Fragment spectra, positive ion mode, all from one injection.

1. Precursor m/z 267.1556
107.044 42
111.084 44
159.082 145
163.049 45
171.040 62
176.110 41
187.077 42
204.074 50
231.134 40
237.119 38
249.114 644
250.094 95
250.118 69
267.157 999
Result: Tentative composition C15H23O4+. A better scan would help confirm this. Observed at 2.5 min.

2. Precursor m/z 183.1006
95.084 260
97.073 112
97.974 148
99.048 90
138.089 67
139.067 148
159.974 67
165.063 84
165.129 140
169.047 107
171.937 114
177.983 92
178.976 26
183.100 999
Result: Tentative composition C10H15O3+. A better scan would help confirm this. Observed at 2.5 min.

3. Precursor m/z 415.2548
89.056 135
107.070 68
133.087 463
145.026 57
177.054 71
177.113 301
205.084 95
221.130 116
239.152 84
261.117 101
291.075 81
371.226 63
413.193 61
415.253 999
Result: [M+H]+ of C18H38O10, probably Nonaethylene glycol, OCCOCCOCCOCCOCCOCCOCCOCCOCCO. Confidence 0.75. Observed at 2.6 min.
Peak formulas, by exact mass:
m/z 107.070 C4H11O3+ from *OCCOCCO
m/z 133.087 C6H13O3+ from *CCOCCOCCO
m/z 177.054 C10H9O3+
m/z 177.113 C8H17O4+ from *CCOCCOCCOCCO
m/z 205.084 C12H13O3+
m/z 221.130 C17H17+
m/z 371.226 C16H35O9+
m/z 415.253 precursor
Ranked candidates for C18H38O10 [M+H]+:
Nonaethylene glycol, OCCOCCOCCOCCOCCOCCOCCOCCOCCO 0.75
not listed 0.25

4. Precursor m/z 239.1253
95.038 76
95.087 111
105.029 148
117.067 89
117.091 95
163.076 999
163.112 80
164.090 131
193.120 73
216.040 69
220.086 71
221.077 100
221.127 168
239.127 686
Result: Likely formula C13H18O4 ([M+H]+, ion C13H19O4+). A better scan would help confirm this. Confidence 0.93. Observed at 2.6 min.
Peak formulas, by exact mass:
m/z 95.087 C7H11+
m/z 117.091 C6H13O2+
m/z 163.076 C10H11O2+
m/z 163.112 C11H15O+
m/z 193.120 C12H17O2+
m/z 239.127 precursor
Ranked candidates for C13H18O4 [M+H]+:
1-(2-hydroxypropoxy)propan-2-yl benzoate, CC(O)COCC(C)OC(=O)c1ccccc1 0.30
3-(3-hydroxypropoxy)propyl benzoate, O=C(OCCCOCCCO)c1ccccc1 0.11
2-(2-hydroxypropoxy)propyl benzoate, CC(O)COC(C)COC(=O)c1ccccc1 0.05
1-(1-hydroxypropan-2-yloxy)propan-2-yl benzoate, CC(CO)OCC(C)OC(=O)c1ccccc1 0.05
2-(1-hydroxypropan-2-yloxy)propyl benzoate, CC(CO)OC(C)COC(=O)c1ccccc1 0.03
not listed 0.46

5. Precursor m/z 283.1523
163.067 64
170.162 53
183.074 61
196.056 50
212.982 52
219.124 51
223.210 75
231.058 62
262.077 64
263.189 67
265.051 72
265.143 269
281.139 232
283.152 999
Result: Tentative composition C15H23O5+. A better scan would help confirm this. Observed at 2.6 min.

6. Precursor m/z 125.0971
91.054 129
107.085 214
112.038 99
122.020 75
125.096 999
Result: Tentative composition C8H13O+. A better scan would help confirm this. Confidence 0.82. Observed at 2.6 min.
Peak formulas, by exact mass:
m/z 91.054 C7H7+
m/z 107.085 C8H11+
m/z 125.096 precursor

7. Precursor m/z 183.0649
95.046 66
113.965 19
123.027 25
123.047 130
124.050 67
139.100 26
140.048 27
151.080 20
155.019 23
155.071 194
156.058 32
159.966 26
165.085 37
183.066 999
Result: Likely formula C9H10O4 ([M+H]+, ion C9H11O4+). Observed at 2.6 min.

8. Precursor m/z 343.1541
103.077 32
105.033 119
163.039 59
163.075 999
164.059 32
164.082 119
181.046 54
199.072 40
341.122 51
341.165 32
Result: [M+H]+ of C20H22O5; probably Di(propylene glycol) dibenzoate, CC(COCC(C)OC(=O)c1ccccc1)OC(=O)c1ccccc1 or a near isomer. A better scan would help confirm this. Confidence 0.70. Observed at 2.6 min.
Peak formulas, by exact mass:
m/z 105.033 C7H5O+
m/z 163.039 C9H7O3+
m/z 163.075 C10H11O2+
Ranked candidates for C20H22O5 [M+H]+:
Di(propylene glycol) dibenzoate, CC(COCC(C)OC(=O)c1ccccc1)OC(=O)c1ccccc1 0.42
2-(2-benzoyloxypropoxy)propyl benzoate, CC(COC(=O)c1ccccc1)OCC(C)OC(=O)c1ccccc1 0.05
not listed 0.53

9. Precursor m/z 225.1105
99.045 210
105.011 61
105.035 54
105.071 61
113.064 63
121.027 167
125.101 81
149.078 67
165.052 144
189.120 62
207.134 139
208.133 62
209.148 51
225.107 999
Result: Low-mass fragments fit 105.071 C8H9+. No confident formula. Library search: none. Observed at 2.7 min.

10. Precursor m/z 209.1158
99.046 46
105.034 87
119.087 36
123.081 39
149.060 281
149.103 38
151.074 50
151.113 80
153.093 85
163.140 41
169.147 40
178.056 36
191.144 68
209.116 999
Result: Tentative composition C12H17O3+. Confidence 0.67. Observed at 2.7 min.
Peak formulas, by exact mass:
m/z 105.034 C7H5O+
m/z 119.087 C9H11+
m/z 123.081 C8H11O+
m/z 149.060 C9H9O2+
m/z 151.074 C9H11O2+
m/z 151.113 C10H15O+
m/z 153.093 C9H13O2+
m/z 209.116 precursor
Ranked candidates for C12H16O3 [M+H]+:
2-propan-2-yloxyethyl benzoate, CC(C)OCCOC(=O)c1ccccc1 0.15
not listed 0.85

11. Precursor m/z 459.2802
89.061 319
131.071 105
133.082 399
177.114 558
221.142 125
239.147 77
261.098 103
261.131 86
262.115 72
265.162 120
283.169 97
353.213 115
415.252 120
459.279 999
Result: Ion formula C20H43O11+; adduct and structure open. Observed at 2.7 min.

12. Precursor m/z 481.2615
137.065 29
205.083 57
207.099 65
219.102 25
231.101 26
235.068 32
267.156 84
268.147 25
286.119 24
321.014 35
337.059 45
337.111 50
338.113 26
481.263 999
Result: Tentative composition C20H42NaO11+. Another ion of the same compound would help confirm this. Observed at 2.7 min.

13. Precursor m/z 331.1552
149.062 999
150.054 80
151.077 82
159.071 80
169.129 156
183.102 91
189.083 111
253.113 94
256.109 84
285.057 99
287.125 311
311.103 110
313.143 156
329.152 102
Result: Tentative composition C19H23O5+. A better scan would help confirm this. Much of the strong signal is not assigned to this ion. Observed at 2.7 min.

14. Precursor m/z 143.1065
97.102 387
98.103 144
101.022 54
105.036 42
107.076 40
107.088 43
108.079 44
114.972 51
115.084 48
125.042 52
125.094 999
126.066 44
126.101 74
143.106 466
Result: Likely formula C8H14O2 ([M+H]+, ion C8H15O2+). A better scan would help confirm this. Confidence 0.84. Observed at 2.7 min.
Peak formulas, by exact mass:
m/z 97.102 C7H13+
m/z 125.094 C8H13O+
m/z 143.106 precursor
Ranked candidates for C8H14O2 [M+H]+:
gamma-Octanolactone, CCCCC1CCC(=O)O1 0.13
2,4-dimethyl-5-oxohexanal, CC(=O)C(C)CC(C)C=O 0.03
not listed 0.84

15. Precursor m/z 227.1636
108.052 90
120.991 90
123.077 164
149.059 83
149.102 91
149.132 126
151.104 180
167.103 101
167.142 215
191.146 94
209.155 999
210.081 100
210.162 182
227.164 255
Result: Likely formula C13H22O3 ([M+H]+, ion C13H23O3+). Confidence 0.70. Observed at 2.8 min.
Peak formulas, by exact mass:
m/z 149.132 C11H17+
m/z 167.142 C11H19O+
m/z 209.155 C13H21O2+
m/z 227.164 precursor

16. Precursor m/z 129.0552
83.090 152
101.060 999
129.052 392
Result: Likely formula C6H8O3 ([M+H]+, ion C6H9O3+). Confidence 0.77. Observed at 2.8 min.
Peak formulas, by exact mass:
m/z 101.060 C5H9O2+
Ranked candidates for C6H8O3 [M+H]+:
Furaneol, CC1=C(O)C(=O)C(C)O1 0.15
4,4-dimethyl-5-methylidenedioxolan-3-one, C=C1OOC(=O)C1(C)C 0.09
not listed 0.76

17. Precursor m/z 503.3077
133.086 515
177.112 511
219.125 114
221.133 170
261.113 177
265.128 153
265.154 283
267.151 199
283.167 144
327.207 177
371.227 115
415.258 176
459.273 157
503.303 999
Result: [M+H]+ of C22H46O12, probably undecaethylene glycol, OCCOCCOCCOCCOCCOCCOCCOCCOCCOCCOCCO. Observed at 2.8 min.

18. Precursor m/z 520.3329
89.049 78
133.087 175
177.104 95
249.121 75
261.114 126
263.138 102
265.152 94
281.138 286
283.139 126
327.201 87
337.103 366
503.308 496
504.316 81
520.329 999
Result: Tentative composition C22H50NO12+. A better scan would help confirm this. Confidence 0.72. Observed at 2.8 min.
Peak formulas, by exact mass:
m/z 133.087 C6H13O3+
m/z 261.114 C15H17O4+
m/z 281.138 C15H21O5+
m/z 283.139 C11H23O8+
m/z 327.201 C14H31O8+
m/z 503.308 C22H47O12+
m/z 520.329 precursor

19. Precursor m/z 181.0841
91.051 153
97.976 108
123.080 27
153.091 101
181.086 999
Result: Tentative composition C10H13O3+. A better scan would help confirm this. Observed at 2.8 min.

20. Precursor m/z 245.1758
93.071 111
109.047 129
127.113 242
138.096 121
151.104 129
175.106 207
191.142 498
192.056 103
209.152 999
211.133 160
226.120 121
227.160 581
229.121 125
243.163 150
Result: Tentative composition C13H25O4+. A better scan would help confirm this. Confidence 0.79. Observed at 2.8 min.
Peak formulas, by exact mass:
m/z 93.071 C7H9+
m/z 127.113 C8H15O+
m/z 191.142 C13H19O+
m/z 209.152 C13H21O2+
m/z 211.133 C12H19O3+

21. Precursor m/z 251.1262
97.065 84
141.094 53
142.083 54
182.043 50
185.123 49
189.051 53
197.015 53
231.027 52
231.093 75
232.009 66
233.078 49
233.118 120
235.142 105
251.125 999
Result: Tentative composition C12H20NaO4+. Another ion of the same compound would help confirm this. Observed at 2.8 min.

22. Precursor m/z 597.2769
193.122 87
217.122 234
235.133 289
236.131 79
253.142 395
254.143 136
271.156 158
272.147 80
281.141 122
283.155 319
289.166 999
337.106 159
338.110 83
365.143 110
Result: Likely formula C26H44O15 ([M+H]+, ion C26H45O15+). Confidence 0.88. Observed at 2.8 min.
Peak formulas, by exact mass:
m/z 193.122 C12H17O2+
m/z 217.122 C14H17O2+
m/z 235.133 C14H19O3+
m/z 253.142 C14H21O4+
m/z 271.156 C14H23O5+
m/z 281.141 C15H21O5+
m/z 283.155 C15H23O5+
m/z 289.166 C14H25O6+
m/z 365.143 C15H25O10+

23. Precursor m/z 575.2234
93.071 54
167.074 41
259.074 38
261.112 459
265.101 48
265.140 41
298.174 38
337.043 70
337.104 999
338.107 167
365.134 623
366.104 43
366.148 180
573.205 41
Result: Likely formula C31H36O9 ([M+Na]+, ion C31H36NaO9+). Confidence 0.73. Observed at 2.8 min.
Peak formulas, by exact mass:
m/z 93.071 C7H9+
m/z 265.140 C13H22NaO4+
m/z 365.134 C20H22NaO5+

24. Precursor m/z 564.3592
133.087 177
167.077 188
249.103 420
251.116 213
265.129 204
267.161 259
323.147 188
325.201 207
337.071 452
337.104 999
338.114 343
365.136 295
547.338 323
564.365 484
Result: Tentative composition C24H54NO13+. A better scan would help confirm this. Much of the strong signal is not assigned to this ion. Observed at 2.9 min.

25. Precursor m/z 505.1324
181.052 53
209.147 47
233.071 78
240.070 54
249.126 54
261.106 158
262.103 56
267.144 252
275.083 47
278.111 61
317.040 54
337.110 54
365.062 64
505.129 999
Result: Tentative composition C22H26NaO12+. Another ion of the same compound would help confirm this. Observed at 2.9 min.

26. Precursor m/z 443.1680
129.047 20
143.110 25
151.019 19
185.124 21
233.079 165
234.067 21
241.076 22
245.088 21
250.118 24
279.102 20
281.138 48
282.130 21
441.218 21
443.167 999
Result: Ion formula C22H28NaO8+; adduct and structure open. A better scan would help confirm this. Confidence 0.92. Observed at 2.9 min.
Peak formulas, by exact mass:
m/z 279.102 C16H16NaO3+
m/z 443.167 precursor

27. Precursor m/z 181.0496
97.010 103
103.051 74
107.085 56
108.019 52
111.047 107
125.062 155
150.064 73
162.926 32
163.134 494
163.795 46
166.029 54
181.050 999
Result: Tentative composition C9H9O4+. A better scan would help confirm this. Observed at 2.9 min.

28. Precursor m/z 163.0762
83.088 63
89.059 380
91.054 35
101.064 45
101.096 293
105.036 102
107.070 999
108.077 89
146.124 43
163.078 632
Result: No confident formula. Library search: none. Observed at 2.9 min.

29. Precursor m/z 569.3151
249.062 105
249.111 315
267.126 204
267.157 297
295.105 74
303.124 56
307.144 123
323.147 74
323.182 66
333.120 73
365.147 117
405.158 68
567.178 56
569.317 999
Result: Tentatively dodecaethylene glycol, OCCOCCOCCOCCOCCOCCOCCOCCOCCOCCOCCOCCO (C24H50O13, [M+Na]+). Another ion of the same compound would help confirm this. Confidence 0.61. Observed at 2.9 min.
Peak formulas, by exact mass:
m/z 249.062 C9H13O8+
m/z 267.126 C14H19O5+
m/z 295.105 C11H19O9+
m/z 405.158 C14H29O13+
m/z 569.317 precursor

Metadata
Species: Homo sapiens
MS platform: maXis
Method: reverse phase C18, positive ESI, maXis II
Material: skin swab
Clinical group: deceased
Extract: 80% methanol
Treatment: decomposition of donor body outdoors
Dataset: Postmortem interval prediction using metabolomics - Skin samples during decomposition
